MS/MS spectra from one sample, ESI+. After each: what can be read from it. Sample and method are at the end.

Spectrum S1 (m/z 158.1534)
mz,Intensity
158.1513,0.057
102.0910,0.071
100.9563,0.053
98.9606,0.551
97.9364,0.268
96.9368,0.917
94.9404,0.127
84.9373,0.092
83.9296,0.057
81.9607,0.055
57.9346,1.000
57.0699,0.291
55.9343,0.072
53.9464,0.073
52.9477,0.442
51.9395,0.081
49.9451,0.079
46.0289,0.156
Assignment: Best ion formula, uncertain: C9H20NO+. This spectrum alone may not be enough to confirm it. Much of the strong signal is not assigned to this ion. It comes off at 978 s.

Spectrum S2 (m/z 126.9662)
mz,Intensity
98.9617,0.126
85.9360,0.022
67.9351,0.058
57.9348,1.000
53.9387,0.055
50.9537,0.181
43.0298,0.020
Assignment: Reads as inorganic or metal-containing ion. Estimated probability 0.80. It comes off at 981 s.

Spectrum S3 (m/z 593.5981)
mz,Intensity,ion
593.5961,1.000,precursor
561.7422,0.099,
548.2132,0.075,
513.2063,0.031,
506.7226,0.041,
488.9417,0.063,
389.9667,0.038,
337.3575,0.073,C22H45N2+
328.3320,0.055,
327.9414,0.051,
327.8334,0.032,
327.3351,0.870,C20H43N2O+
310.3108,0.472,C20H40NO+
309.3260,0.665,C20H41N2+
226.9507,0.046,
121.0497,0.045,
86.0573,0.030,
77.9665,0.071,
Assignment: Tentatively CCCCCCCCCCCCCCCCCC(=O)NCCNC(=O)CCCCCCCCCCCCCCCCC or a related isomer (C38H76N2O2, [M+H]+). A better scan would help confirm this. Estimated probability 0.64. It comes off at 983 s.
Structure candidates for C38H76N2O2 [M+H]+, most likely first: CCCCCCCCCCCCCCCCCC(=O)NCCNC(=O)CCCCCCCCCCCCCCCCC 64%; CC(C)CCCCCCCCCCCCCCC(=O)NCCNC(=O)CCCCCCCCCCCCCCC(C)C 4%; none of these 32%

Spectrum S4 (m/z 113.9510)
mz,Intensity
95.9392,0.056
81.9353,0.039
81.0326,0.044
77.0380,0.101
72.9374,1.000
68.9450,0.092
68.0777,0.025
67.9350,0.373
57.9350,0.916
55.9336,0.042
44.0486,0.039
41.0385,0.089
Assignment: Reads as inorganic or metal-containing ion. Estimated probability 0.80. It comes off at 985 s.

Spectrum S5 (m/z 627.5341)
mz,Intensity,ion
627.5340,1.000,precursor
581.3432,0.061,
481.9021,0.062,
477.3822,0.076,
439.3777,0.356,C27H51O4+ (loss of C14H20)
423.8887,0.082,
411.3476,0.244,C25H47O4+
411.2262,0.126,
342.3037,0.091,
341.3037,0.422,C21H41O3+
269.2203,0.102,
243.2053,0.110,
203.1755,0.099,
199.1487,0.083,C15H19+
163.1456,0.076,
119.0837,0.103,
97.1001,0.103,C7H13+
57.0697,0.084,C4H9+
Assignment: Best ion formula, uncertain: C41H71O4+. Estimated probability 0.75. It comes off at 987 s.

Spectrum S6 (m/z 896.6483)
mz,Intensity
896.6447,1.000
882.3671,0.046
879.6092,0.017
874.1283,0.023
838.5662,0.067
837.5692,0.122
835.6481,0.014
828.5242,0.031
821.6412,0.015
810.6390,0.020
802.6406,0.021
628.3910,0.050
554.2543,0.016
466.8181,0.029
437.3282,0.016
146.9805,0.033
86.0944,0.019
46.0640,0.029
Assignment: Best ion formula, uncertain: C52H92NNaO7P+. Another ion of the same compound would help confirm this. It comes off at 989 s.

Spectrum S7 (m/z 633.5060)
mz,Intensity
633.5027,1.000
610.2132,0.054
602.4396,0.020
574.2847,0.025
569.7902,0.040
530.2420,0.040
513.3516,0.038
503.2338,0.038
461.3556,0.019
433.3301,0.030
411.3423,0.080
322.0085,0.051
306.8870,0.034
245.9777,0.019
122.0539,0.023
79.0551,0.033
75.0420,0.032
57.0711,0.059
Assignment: Ion C37H70NaO6+, likely [M+Na]+ of C37H70O6; structure open. It comes off at 990 s.

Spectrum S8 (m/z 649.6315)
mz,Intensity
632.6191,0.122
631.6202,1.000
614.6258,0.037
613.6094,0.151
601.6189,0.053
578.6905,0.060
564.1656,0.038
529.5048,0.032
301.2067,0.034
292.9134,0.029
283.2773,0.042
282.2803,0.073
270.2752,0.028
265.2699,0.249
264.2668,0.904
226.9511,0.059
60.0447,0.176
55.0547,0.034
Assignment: Precursor loses H2O to 631.6202, 2 H2O to 613.6094. By mass alone: 60.0447 C2H6NO+. It comes off at 992 s.

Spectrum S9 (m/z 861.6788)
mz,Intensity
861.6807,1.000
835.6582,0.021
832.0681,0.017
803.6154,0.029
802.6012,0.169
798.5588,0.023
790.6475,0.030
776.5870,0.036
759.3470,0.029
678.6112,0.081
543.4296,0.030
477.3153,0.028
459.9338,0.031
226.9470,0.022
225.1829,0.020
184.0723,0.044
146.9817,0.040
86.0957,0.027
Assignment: Precursor loses C3H9N to 802.6012. By mass alone: 86.0957 C5H12N+. It comes off at 996 s.

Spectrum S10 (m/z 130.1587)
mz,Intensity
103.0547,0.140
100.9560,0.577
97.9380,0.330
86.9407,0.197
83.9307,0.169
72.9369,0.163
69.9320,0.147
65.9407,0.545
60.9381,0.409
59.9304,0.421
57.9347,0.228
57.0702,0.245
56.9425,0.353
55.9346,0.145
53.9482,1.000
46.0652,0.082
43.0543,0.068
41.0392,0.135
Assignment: Best ion formula, uncertain: C8H20N+. Much of the strong signal is not assigned to this ion. It comes off at 1000 s.

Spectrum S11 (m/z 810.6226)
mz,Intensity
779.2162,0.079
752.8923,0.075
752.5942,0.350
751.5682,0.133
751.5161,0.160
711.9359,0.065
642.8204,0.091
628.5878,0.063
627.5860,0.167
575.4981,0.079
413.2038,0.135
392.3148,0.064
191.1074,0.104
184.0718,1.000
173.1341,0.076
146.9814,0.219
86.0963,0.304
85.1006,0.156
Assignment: By mass alone: 86.0963 C5H12N+, 85.1006 C6H13+. It comes off at 1001 s.

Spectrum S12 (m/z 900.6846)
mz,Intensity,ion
900.6801,1.000,precursor
847.6795,0.070,
833.6475,0.038,
832.5773,0.187,
774.5674,0.048,
754.5739,0.058,C43H81NO7P+ (loss of C11H14)
748.6424,0.109,
746.6165,0.039,C46H85NO4P+ (loss of C8H10O3)
679.8143,0.079,
606.8232,0.046,
560.8921,0.057,
550.8405,0.052,
463.3344,0.058,
184.0725,0.758,C5H15NO4P+
141.1249,0.050,
140.0795,0.072,
105.0432,0.118,
100.1120,0.049,C6H14N+
Assignment: Ion C54H95NO7P+, likely [M+H]+ of C54H94NO7P; structure open. Estimated probability 0.75. It comes off at 1002 s.

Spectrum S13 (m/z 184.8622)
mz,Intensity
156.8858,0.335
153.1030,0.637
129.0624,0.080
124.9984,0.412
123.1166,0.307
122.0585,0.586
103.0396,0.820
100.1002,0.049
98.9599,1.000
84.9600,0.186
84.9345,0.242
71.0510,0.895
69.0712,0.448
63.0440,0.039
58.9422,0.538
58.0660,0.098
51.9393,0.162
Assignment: No confident match or formula. It comes off at 1003 s.

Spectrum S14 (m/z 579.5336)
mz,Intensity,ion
579.5336,1.000,precursor
554.7527,0.026,
529.7607,0.024,
370.3296,0.025,
307.8964,0.026,
267.2678,0.045,C18H35O+
239.2361,0.055,C16H31O+
226.9552,0.035,
133.0885,0.026,
99.1184,0.056,
95.0858,0.044,C7H11+
86.1052,0.036,
85.1013,0.092,C6H13+
85.0638,0.029,C5H9O+
81.0703,0.048,C6H9+
71.0842,0.026,C5H11+
57.0704,0.145,C4H9+
45.0343,0.042,C2H5O+
Assignment: Best ion formula, uncertain: C37H71O4+. Estimated probability 0.84. It comes off at 1004 s.

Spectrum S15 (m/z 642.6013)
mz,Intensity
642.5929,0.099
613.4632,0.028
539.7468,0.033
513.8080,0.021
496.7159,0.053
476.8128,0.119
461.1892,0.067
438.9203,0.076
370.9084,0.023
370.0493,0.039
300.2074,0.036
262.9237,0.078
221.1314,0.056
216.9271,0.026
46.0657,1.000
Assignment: Ranked ion formulas (unconfirmed): C39H80NO5+, score 0.25. By mass alone: 46.0657 C2H8N+. It comes off at 1005 s.

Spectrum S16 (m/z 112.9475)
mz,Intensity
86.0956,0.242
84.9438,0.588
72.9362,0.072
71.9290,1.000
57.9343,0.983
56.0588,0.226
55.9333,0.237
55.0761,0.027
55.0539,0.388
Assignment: Reads as inorganic or metal-containing ion. Estimated probability 0.80. It comes off at 1008 s.

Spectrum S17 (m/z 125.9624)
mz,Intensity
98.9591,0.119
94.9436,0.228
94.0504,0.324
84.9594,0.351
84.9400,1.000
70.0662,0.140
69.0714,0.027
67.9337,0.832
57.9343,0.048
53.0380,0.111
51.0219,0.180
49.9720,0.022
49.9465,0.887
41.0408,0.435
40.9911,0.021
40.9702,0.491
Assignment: No confident match or formula. It comes off at 1009 s.

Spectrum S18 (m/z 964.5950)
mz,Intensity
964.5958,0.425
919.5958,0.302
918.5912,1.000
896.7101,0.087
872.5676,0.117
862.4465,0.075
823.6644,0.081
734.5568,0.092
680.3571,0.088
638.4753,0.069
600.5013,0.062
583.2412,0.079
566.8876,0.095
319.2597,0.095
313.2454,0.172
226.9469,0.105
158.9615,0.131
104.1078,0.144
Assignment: Precursor loses CH2O2 to 918.5912. By mass alone: 104.1078 C5H14NO+. It comes off at 1012 s.

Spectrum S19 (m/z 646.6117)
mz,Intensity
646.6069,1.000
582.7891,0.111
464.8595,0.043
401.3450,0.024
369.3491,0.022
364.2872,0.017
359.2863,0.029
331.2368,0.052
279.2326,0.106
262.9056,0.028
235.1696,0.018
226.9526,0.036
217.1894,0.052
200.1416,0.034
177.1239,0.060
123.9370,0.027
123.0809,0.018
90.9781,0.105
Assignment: Ion formula C40H81NNaO3+; adduct and structure open. Another ion of the same compound would help confirm this. It comes off at 1017 s.

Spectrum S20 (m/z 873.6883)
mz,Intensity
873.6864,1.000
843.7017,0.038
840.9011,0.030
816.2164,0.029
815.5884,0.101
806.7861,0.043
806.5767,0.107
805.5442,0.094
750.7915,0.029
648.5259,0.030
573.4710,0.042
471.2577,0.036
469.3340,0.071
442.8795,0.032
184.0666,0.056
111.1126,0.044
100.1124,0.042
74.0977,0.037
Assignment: Best ion formula, uncertain: C50H95N2NaO6P+. Another ion of the same compound would help confirm this. It comes off at 1023 s.

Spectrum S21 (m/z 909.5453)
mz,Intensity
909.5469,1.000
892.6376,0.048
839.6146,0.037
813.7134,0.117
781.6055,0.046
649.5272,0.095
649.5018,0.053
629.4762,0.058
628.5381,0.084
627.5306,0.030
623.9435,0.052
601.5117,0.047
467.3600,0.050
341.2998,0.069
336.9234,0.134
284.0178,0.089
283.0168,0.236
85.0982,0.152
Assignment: Probably PI 38:4, C47H83O13P, as [M+Na]+. Estimated probability 0.75. It comes off at 1024 s.

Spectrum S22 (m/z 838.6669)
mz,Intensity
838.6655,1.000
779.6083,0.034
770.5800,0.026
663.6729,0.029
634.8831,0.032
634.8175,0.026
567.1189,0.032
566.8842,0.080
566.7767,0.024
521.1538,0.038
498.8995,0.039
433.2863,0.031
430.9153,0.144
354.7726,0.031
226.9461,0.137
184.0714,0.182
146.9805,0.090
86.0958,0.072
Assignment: Best ion formula, uncertain: C49H93NO7P+. It comes off at 1026 s.

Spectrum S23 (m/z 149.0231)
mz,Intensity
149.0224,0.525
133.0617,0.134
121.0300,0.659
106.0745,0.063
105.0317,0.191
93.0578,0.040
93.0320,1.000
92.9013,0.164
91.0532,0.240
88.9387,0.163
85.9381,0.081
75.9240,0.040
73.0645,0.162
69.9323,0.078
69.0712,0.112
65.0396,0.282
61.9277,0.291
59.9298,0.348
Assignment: Ion formula C8H5O3+; adduct and structure open. It comes off at 1027 s.

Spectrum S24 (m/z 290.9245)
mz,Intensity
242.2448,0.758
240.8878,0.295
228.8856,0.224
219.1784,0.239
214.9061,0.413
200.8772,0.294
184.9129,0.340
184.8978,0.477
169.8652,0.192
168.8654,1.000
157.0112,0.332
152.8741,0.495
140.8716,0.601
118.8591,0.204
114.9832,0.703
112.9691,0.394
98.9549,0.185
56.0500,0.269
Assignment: By mass alone: 56.0500 C3H6N+. It comes off at 1028 s.

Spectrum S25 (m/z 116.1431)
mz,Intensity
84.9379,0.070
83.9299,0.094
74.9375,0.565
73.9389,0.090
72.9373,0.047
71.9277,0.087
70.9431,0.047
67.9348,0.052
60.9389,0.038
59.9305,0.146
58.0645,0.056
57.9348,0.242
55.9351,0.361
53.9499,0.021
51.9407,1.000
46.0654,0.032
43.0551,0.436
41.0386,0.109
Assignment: Ion formula C7H18N+; adduct and structure open. Much of the strong signal is not assigned to this ion. It comes off at 1028 s.

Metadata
Organism or sample type: Homo sapiens
Mass spectrometer: 6545 Q-TOF LC/MS
Dose: 5 uL injection
Method: reversed-phase LC
Study: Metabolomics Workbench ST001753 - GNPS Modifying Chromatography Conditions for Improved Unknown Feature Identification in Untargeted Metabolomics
Keywords: GNPS
